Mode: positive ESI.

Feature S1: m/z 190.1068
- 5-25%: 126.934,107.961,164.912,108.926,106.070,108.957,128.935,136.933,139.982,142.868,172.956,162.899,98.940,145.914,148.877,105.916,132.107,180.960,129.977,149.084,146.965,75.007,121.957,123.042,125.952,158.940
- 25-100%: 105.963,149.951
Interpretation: By mass alone: 75.007 C2H3O3+. Formula: undetermined. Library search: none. tR 0.6 min.

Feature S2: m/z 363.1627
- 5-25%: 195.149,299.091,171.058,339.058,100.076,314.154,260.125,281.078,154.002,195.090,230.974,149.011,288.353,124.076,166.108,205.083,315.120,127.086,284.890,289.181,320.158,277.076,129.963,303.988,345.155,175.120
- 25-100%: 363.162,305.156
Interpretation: Neutral losses: H2O to 345.155, HNCO to 320.158. Formula: undetermined. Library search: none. tR 1.3 min.

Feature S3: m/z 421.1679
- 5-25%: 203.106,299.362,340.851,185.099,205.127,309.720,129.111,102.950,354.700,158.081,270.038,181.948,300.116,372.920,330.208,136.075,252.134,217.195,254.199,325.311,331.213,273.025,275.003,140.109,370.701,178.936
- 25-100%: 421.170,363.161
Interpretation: By mass alone: 140.109 C8H14NO+. Formula: undetermined. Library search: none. tR 1.4 min.

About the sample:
Instrument: maXis
Sample: run type: blank
Study: Cave Bacteria Metabolic Profiling
Tags: Cave Bacteria
MassIVE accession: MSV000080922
